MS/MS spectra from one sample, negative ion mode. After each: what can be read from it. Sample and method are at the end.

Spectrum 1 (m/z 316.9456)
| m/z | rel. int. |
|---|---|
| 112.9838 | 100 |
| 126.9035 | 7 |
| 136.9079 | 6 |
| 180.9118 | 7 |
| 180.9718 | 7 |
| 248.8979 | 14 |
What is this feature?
Reads as inorganic or metal-containing ion. The spectrum may be mixed. tR 425 s. Collision energy 25.

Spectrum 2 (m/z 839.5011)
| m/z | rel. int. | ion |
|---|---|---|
| 253.2153 | 6 | C16H29O2- |
| 279.2309 | 100 | C18H31O2- |
| 281.2466 | 95 | C18H33O2- |
| 283.2410 | 4 | C21H31- |
| 303.2325 | 11 |  |
| 304.2336 | 6 |  |
| 327.2307 | 9 | C22H31O2- |
| 328.2346 | 7 |  |
| 771.5137 | 71 |  |
| 789.5180 | 6 |  |
What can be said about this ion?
Tentative composition C45H76O12P-. tR 459 s. Collision energy 25.

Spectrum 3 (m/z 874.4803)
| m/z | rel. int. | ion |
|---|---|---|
| 152.9946 | 19 |  |
| 255.2309 | 26 | C16H31O2- |
| 279.2309 | 100 | C18H31O2- |
| 301.2156 | 31 | C20H29O2- |
| 303.2307 | 32 | C20H31O2- |
| 327.2314 | 29 | C22H31O2- |
| 518.2455 | 26 | C22H42NNaO9P- |
| 814.5290 | 47 |  |
| 828.4731 | 79 | C44H72NNaO10P- loss of CH2O2 |
| 874.4690 | 41 | precursor |
Best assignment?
Tentative composition C45H74NNaO12P-. Another ion of the same compound would help confirm this. tR 465 s. Collision energy 25.

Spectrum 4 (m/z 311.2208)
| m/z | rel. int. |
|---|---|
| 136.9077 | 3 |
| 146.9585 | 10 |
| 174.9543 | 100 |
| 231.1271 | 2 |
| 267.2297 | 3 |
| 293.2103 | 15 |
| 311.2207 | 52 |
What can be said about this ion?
Tentative composition C18H31O4-. Some main peaks are unassigned, so the spectrum may be mixed. The spectrum may be mixed. tR 453 s. Collision energy 25.

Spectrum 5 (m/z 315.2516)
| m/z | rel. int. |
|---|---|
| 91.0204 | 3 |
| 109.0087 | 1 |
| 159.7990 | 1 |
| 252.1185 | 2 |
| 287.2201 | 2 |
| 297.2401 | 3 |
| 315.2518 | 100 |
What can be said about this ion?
The ion is C18H35O4-. This scan alone may not settle the call. tR 486 s. Collision energy 25.

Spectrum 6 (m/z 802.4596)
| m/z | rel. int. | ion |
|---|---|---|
| 140.0109 | 5 |  |
| 253.2153 | 44 | C16H29O2- |
| 257.2264 | 14 | C19H29- |
| 301.2150 | 100 | C20H29O2- |
| 366.2160 | 6 | C18H34NNaO3P- |
| 450.2594 | 14 |  |
| 482.1174 | 5 |  |
| 506.3885 | 5 |  |
| 734.4691 | 54 |  |
What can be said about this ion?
A weak lead: PE 36:6, C41H70NO8P, [M-H+HCOONa]-. Another ion of the same compound would help confirm this. tR 448 s. Collision energy 25.

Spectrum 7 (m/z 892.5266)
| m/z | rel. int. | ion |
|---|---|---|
| 112.9838 | 100 | C2H2NaO4- |
| 279.2314 | 3 |  |
What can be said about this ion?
The ion is C46H80NNaO12P-. Another ion of the same compound would help confirm this. tR 455 s. Collision energy 25.

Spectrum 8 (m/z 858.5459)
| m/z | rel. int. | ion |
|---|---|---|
| 81.8806 | 10 |  |
| 168.0423 | 14 | C4H11NO4P- |
| 246.7291 | 11 |  |
| 255.2105 | 11 | C19H27- |
| 255.2320 | 100 | C16H31O2- |
| 299.1987 | 16 | C20H27O2- |
| 317.2102 | 90 | C20H29O3- |
| 325.9680 | 13 |  |
| 438.6822 | 11 |  |
| 480.3065 | 38 | C23H47NO7P- |
Annotation?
A weak lead: PC 36:4;O2, C44H80NO10P, [M+HCOO]-. tR 426 s. Collision energy 25.

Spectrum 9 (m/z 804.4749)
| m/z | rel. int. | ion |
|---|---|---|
| 140.0100 | 3 |  |
| 253.2153 | 39 | C16H29O2- |
| 259.2407 | 4 | C19H31- |
| 279.2310 | 4 |  |
| 280.2339 | 5 |  |
| 281.2375 | 3 |  |
| 303.2307 | 100 | C20H31O2- |
| 450.2591 | 10 |  |
| 736.4880 | 43 | C41H71NO8P- loss of CHNaO2 |
| 804.4753 | 8 | precursor |
What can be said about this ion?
Probably PE 36:5, C41H72NO8P, as [M-H+HCOONa]-. Another ion of the same compound would help confirm this. tR 494 s. Collision energy 25.

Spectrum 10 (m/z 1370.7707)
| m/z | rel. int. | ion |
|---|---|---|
| 87.0068 | 28 |  |
| 229.7897 | 31 |  |
| 306.0814 | 100 | C11H16NO9- |
| 1370.7577 | 55 | precursor |
Identity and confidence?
Tentatively CCCCCCCCCCCCCC=CC(O)C(COC1OC(CO)C(OC2OC(CO)C(OC3OC(CO)C(O)C(O)C3NC(C)=O)C(OC3(C(=O)O)CC(O)C(NC(=O)CO)C(C(O)C(O)CO)O3)C2O)C(O)C1O)NC(=O)CCCCCCCCCCCCCCC or a related isomer (C65H117N3O27, [M-H]-). Likely class: Sphingolipids. This scan alone may not settle the call. tR 441 s. Collision energy 25.
Chance of each structure for C65H117N3O27 [M-H]-: CCCCCCCCCCCCCC=CC(O)C(COC1OC(CO)C(OC2OC(CO)C(OC3OC(CO)C(O)C(O)C3NC(C)=O)C(OC3(C(=O)O)CC(O)C(NC(=O)CO)C(C(O)C(O)CO)O3)C2O)C(O)C1O)NC(=O)CCCCCCCCCCCCCCC 35% | none of these 65%

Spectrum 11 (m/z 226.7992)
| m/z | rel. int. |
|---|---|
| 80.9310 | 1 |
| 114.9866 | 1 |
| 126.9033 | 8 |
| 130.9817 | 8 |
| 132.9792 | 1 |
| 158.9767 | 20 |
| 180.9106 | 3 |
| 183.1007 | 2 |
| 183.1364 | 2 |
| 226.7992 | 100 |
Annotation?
Reads as inorganic or metal-containing ion. tR 463 s. Collision energy 25.

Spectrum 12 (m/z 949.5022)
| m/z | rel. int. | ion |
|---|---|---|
| 97.9454 | 3 |  |
| 152.9943 | 6 |  |
| 241.0098 | 17 |  |
| 255.2312 | 18 | C16H31O2- |
| 283.2415 | 5 | C21H31- |
| 297.0366 | 3 |  |
| 327.2312 | 13 | C22H31O2- |
| 391.2226 | 10 |  |
| 553.2750 | 12 |  |
| 881.5138 | 100 | C47H78O13P- loss of CHNaO2 |
Annotation?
Probably PI 38:6, C47H79O13P, as [M-H+HCOONa]-. Another ion of the same compound would help confirm this. tR 452 s. Collision energy 25.

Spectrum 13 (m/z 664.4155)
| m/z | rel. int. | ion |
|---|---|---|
| 125.0954 | 46 | C8H13O- |
| 168.0418 | 4 | C4H11NO4P- |
| 187.0947 | 4 |  |
| 201.0896 | 3 |  |
| 201.1113 | 100 | C10H17O4- |
| 224.0686 | 3 |  |
| 255.2309 | 73 | C16H31O2- |
| 480.3066 | 8 | C23H47NO7P- loss of C10H16O3 |
| 605.3457 | 11 |  |
| 664.4127 | 36 | precursor |
Which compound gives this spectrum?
C33H63NO10P-; most likely C33H64NO10P as [M-H]-. No structure assigned. Likely class: Glycerophospholipids. tR 455 s. Collision energy 25.

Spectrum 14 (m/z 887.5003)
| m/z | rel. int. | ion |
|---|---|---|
| 91.0566 | 2 |  |
| 152.9940 | 3 |  |
| 229.1929 | 2 |  |
| 281.2465 | 100 | C18H33O2- |
| 283.2407 | 22 | C21H31- |
| 327.2305 | 60 | C22H31O2- |
| 819.5128 | 63 | C46H76O10P- loss of CHNaO2 |
Best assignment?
Tentative composition C47H77NaO12P-. tR 435 s. Collision energy 25.

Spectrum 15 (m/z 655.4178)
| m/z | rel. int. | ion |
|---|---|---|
| 177.0745 | 2 |  |
| 205.1581 | 7 | C14H21O- |
| 259.1688 | 3 | C17H23O2- |
| 277.1789 | 36 | C17H25O3- |
| 347.2202 | 32 | C21H31O4- |
| 395.2406 | 8 | C22H35O6- |
| 437.1810 | 2 |  |
| 437.2513 | 55 | C24H37O7- |
| 449.2524 | 3 | C25H37O7- |
| 655.4180 | 100 | precursor |
What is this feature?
Tentatively CC(C)(C)c1cc(CCC(=O)OCC(CO)(CO)COC(=O)CCc2cc(C(C)(C)C)c(O)c(C(C)(C)C)c2)cc(C(C)(C)C)c1O or a related isomer (C39H60O8, [M-H]-). Likely class: Benzene and substituted derivatives. tR 459 s. Collision energy 25.
Chance of each structure for C39H60O8 [M-H]-: CC(C)(C)c1cc(CCC(=O)OCC(CO)(CO)COC(=O)CCc2cc(C(C)(C)C)c(O)c(C(C)(C)C)c2)cc(C(C)(C)C)c1O 38% | none of these 62%

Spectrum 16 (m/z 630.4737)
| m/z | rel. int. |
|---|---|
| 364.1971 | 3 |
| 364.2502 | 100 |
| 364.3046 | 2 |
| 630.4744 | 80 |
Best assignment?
Ranked ion formulas (unconfirmed): C35H68NO6S- 0.54. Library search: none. tR 449 s. Collision energy 25.

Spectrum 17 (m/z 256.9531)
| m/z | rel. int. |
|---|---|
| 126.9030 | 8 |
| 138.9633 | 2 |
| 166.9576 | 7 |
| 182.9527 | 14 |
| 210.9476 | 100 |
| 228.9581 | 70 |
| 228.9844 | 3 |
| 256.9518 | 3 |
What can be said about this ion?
Reads as inorganic or metal-containing ion. tR 428 s. Collision energy 25.

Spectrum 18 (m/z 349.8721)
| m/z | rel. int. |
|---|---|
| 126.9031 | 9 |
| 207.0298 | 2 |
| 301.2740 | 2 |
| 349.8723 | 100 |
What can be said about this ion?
Reads as inorganic or metal-containing ion. This scan alone may not settle the call. tR 464 s. Collision energy 25.

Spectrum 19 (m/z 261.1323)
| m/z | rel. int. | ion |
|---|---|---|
| 108.9001 | 4 |  |
| 110.9259 | 4 |  |
| 125.0955 | 47 | C8H13O- loss of C4H8O5 |
| 126.9030 | 12 |  |
| 187.0957 | 100 | C9H15O4- loss of C3H6O2 |
| 193.8872 | 4 |  |
| 229.9748 | 5 |  |
| 261.1330 | 52 | precursor |
Identity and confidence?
Tentative composition C12H21O6-. tR 482 s. Collision energy 25.

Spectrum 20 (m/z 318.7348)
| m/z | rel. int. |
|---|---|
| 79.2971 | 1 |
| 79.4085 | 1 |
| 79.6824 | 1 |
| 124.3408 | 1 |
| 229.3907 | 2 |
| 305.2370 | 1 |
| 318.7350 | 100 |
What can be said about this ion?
Reads as inorganic or metal-containing ion. This scan alone may not settle the call. tR 452 s. Collision energy 25.

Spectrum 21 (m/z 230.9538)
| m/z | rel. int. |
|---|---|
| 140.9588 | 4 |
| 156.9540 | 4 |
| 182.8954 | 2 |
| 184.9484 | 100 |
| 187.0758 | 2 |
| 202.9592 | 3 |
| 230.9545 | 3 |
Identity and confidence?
Reads as inorganic or metal-containing ion. tR 461 s. Collision energy 25.

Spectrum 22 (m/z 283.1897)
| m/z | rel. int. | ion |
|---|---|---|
| 95.8999 | 5 |  |
| 144.8719 | 6 |  |
| 221.1897 | 11 | C15H25O- loss of CH2O3 |
| 265.1789 | 20 | C16H25O3- loss of H2O |
| 283.1896 | 100 | precursor |
Identity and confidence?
A weak lead: FA 16:2;O2, C16H28O4, [M-H]-. tR 482 s. Collision energy 25.

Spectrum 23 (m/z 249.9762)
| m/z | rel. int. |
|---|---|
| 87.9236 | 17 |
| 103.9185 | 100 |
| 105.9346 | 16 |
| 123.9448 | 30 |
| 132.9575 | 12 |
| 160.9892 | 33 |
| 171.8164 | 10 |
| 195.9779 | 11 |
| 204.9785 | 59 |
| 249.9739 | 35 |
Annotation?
Reads as inorganic or metal-containing ion. tR 468 s. Collision energy 25.

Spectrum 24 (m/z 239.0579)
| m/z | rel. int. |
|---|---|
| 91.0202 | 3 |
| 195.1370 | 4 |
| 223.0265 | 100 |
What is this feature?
Ranked ion formulas (unconfirmed): C11H12ClN2O2- 0.76; C8H15O6S- 0.09. The first would be C11H13ClN2O2 as [M-H]-. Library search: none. tR 487 s. Collision energy 25.

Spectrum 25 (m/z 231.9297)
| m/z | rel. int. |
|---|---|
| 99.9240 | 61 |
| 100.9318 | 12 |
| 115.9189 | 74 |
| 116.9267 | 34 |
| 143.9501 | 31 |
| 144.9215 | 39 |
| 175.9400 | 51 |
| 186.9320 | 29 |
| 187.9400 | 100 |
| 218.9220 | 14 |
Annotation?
Reads as inorganic or metal-containing ion. tR 483 s. Collision energy 25.

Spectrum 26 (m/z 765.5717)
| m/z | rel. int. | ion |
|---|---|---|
| 168.0413 | 30 | C4H11NO4P- |
| 255.2310 | 62 | C16H31O2- |
| 256.2343 | 36 |  |
| 257.2246 | 17 | C19H29- |
| 258.2288 | 10 |  |
| 301.2151 | 100 | C20H29O2- |
| 302.2181 | 82 |  |
| 480.3053 | 9 | C23H47NO7P- |
| 481.3080 | 10 |  |
| 705.5508 | 100 | C38H78N2O7P- loss of C2H4O2 |
Which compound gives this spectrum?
Probably SM 34:0;O3, C39H81N2O7P, as [M+HCOO]-. tR 495 s. Collision energy 25.

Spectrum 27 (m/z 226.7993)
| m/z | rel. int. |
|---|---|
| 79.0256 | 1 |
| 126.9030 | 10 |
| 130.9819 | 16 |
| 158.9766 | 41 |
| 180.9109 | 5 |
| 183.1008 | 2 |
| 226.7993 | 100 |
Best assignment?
Reads as inorganic or metal-containing ion. tR 442 s. Collision energy 25.

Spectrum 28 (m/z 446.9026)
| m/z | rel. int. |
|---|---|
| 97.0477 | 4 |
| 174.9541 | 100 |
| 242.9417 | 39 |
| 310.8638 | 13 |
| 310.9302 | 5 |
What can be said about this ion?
Reads as inorganic or metal-containing ion. The spectrum may be mixed. tR 446 s. Collision energy 25.

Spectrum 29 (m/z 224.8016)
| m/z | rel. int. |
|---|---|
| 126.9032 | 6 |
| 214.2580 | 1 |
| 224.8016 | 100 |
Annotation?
Reads as inorganic or metal-containing ion. This scan alone may not settle the call. tR 479 s. Collision energy 25.

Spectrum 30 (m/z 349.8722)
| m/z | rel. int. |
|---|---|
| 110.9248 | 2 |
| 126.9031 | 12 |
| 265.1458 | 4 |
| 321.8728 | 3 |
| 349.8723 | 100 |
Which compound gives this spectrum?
Reads as inorganic or metal-containing ion. This scan alone may not settle the call. tR 442 s. Collision energy 25.

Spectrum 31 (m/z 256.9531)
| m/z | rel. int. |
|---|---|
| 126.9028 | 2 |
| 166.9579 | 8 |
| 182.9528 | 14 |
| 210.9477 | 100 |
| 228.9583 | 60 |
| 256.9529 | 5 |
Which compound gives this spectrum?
Reads as inorganic or metal-containing ion. tR 456 s. Collision energy 25.

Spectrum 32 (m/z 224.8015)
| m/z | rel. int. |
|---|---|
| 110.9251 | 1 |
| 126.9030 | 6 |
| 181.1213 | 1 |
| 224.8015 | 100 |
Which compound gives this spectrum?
Reads as inorganic or metal-containing ion. tR 447 s. Collision energy 25.

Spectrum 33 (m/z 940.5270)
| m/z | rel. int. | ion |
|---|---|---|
| 96.9581 | 8 |  |
| 112.9839 | 100 | C2H2NaO4- |
| 133.9122 | 6 |  |
| 522.6961 | 6 |  |
| 654.1422 | 6 |  |
Which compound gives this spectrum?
Tentative composition C50H80NNaO12P-. Another ion of the same compound would help confirm this. tR 430 s. Collision energy 25.

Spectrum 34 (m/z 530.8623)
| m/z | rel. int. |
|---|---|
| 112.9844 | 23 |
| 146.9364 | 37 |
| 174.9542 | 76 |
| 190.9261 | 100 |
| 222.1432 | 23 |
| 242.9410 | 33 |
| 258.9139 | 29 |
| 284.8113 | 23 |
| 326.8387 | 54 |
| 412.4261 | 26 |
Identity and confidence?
Reads as inorganic or metal-containing ion. tR 424 s. Collision energy 25.

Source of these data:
MS platform: Thermo Q Exactive Plus Orbitrap
Preparation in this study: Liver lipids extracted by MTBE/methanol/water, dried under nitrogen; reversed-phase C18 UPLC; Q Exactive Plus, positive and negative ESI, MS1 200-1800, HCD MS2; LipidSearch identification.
Method: negative mode, reversed phase C18
Run type: pooled QC
This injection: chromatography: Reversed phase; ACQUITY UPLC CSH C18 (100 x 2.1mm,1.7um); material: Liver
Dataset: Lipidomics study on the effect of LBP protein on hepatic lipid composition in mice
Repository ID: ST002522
